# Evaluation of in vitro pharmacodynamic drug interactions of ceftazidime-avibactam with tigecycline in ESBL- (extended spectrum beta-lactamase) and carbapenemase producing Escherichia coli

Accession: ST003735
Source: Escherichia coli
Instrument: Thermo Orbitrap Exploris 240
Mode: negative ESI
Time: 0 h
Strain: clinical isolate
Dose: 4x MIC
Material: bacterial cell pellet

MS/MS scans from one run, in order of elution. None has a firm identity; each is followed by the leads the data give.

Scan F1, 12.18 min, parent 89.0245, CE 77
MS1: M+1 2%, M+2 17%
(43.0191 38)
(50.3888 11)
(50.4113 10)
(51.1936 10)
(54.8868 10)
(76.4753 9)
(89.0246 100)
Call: Ion formula C3H5O3-; adduct and structure open. This scan alone may not settle the call.

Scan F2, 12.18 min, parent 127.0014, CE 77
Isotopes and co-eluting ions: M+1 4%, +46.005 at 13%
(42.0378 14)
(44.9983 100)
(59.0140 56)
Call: Probably not a sample metabolite as such: salt cluster ion, C3H4O4Na-. This scan alone may not settle the call. Estimated probability 0.95.

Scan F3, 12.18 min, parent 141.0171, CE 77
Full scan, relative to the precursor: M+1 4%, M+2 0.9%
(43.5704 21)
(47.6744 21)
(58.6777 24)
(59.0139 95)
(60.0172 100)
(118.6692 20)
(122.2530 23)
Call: Ion formula probably C4H6NaO4-. This ion alone may not settle the call. Some main peaks are unassigned, so the spectrum may be mixed.

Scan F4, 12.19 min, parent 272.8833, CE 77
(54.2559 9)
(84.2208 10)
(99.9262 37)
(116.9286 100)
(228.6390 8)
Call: Likely inorganic or metal-containing ion. This scan alone may not settle the call. Estimated probability 0.78.

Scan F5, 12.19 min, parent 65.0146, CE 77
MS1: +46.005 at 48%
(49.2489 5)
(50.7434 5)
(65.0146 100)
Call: Ion formula C3HN2-; adduct and structure open. This scan alone may not settle the call.

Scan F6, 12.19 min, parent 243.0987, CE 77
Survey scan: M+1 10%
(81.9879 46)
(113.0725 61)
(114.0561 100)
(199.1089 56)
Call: Ion C10H15N2O5-, likely [M-H]- of C10H16N2O5; structure open. Estimated probability 0.88.
Candidates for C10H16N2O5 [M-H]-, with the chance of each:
- 0.37 Glu-Pro, NC(CCC(=O)O)C(=O)N1CCCC1C(=O)O
- 0.12 gamma-Glutamylproline, NC(CCC(=O)N1CCCC1C(=O)O)C(=O)O
- 0.03 CC(O)C(=O)NCC(=O)N1CCCC1C(=O)O (in silico)
- 0.48 not listed
Peak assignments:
- 113.0725 = C5H9N2O-
- 114.0561 = C5H8NO2-
- 199.1089 = C9H15N2O3- (loss of CO2)

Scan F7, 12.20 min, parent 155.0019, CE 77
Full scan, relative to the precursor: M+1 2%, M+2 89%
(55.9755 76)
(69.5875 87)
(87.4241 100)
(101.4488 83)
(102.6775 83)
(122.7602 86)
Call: Ion formula probably C3H7O5S-. This scan alone may not settle the call. Some main peaks are unassigned, so the spectrum may be mixed.

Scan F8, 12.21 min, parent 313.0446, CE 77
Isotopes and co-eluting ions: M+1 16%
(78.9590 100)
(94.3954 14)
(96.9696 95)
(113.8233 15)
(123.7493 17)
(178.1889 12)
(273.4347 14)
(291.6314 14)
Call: [M-H]- of C8H15N2O9P; best candidate, uncertain: Phosphoribosyl-N-formylglycineamide, O=CNCC(=O)NC1OC(COP(=O)(O)O)C(O)C1O. Estimated probability 0.66.
Candidates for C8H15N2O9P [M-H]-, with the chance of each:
- 0.66 Phosphoribosyl-N-formylglycineamide, O=CNCC(=O)NC1OC(COP(=O)(O)O)C(O)C1O
- 0.03 O=CNCC(=O)NC1OCC(O)C(O)C1OP(=O)(O)O
- 0.31 not listed
Peak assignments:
- 78.9590 = O3P-
- 96.9696 = H2O4P-

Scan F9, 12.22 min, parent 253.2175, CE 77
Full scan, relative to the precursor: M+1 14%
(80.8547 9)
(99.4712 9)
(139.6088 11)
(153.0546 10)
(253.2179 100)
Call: Ion formula C16H29O2-; adduct and structure open. This scan alone may not settle the call.

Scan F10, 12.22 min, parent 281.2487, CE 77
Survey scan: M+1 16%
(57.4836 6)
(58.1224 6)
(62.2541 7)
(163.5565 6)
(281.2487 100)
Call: Ion formula probably C18H33O2-. This scan alone may not settle the call.

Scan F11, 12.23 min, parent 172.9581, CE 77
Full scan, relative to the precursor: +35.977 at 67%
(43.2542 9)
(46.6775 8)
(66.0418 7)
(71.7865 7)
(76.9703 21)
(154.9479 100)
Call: Ion formula probably C2H5O5S2-. This scan alone may not settle the call. Estimated probability 0.87.
Peak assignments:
- 76.9703 = CHO2S- (loss of CH4O3S)
- 154.9479 = C2H3O4S2- (loss of H2O)

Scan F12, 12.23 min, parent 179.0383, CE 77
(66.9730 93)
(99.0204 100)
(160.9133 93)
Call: Likely inorganic or metal-containing ion. This scan alone may not settle the call. Estimated probability 0.78.

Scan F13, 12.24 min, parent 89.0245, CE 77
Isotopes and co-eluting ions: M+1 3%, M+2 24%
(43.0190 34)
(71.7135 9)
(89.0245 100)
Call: Ion formula C3H5O3-; adduct and structure open. This scan alone may not settle the call. Estimated probability 0.98.
Peak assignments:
- 43.0190 = C2H3O- (loss of CH2O2)
- 89.0245 = C3H5O3- (precursor)

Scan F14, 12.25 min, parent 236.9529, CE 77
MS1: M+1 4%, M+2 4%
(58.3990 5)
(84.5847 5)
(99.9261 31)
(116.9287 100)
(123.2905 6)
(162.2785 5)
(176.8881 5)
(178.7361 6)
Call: Likely inorganic or metal-containing ion. This scan alone may not settle the call. Estimated probability 0.78.

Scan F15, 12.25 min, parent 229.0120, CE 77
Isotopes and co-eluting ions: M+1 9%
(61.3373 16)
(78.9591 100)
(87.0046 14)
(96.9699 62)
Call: Ion C5H10O8P-, likely [M-H]- of C5H11O8P; structure open. Estimated probability 0.98.
Candidates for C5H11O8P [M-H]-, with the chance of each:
- 0.36 Ribose 5-phosphate, O=P(O)(O)OCC1OC(O)C(O)C1O
- 0.11 ribose 1-phosphate, O=P(O)(O)OC1OC(CO)C(O)C1O
- 0.11 Ribulose 5-phosphate, O=C(CO)C(O)C(O)COP(=O)(O)O
- 0.07 Ribose-5-phosphate, O=CC(O)C(O)C(O)COP(=O)(O)O
- 0.35 not listed
Peak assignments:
- 78.9591 = O3P-
- 96.9699 = H2O4P-

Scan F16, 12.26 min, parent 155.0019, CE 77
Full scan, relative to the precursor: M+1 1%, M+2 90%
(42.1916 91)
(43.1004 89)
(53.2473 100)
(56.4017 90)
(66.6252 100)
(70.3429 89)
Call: Ion formula probably C3H7O5S-. This scan alone may not settle the call. Some main peaks are unassigned, so the spectrum may be mixed.

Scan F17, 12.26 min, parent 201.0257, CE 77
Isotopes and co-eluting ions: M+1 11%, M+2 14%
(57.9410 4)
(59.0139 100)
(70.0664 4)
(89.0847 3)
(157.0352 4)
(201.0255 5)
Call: Candidate ion formulas, none certain: C5H13O4S2- (57% of fragment height).

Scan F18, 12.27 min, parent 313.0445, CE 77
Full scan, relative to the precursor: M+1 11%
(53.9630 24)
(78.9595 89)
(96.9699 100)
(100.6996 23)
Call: Ion C8H14N2O9P-, likely [M-H]- of C8H15N2O9P; structure open. Estimated probability 0.90.
Candidates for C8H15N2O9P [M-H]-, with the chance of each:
- 0.41 Phosphoribosyl-N-formylglycineamide, O=CNCC(=O)NC1OC(COP(=O)(O)O)C(O)C1O
- 0.06 NC(=O)CNC(=O)C1OC(COP(=O)(O)O)C(O)C1O
- 0.53 not listed
Peak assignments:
- 78.9595 = O3P-
- 96.9699 = H2O4P-

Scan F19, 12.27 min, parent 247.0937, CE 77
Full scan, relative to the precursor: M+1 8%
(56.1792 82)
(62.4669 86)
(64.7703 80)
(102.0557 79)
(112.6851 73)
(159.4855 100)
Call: Ion formula C9H15N2O6-; adduct and structure open. This scan alone may not settle the call. Some main peaks are unassigned, so the spectrum may be mixed.
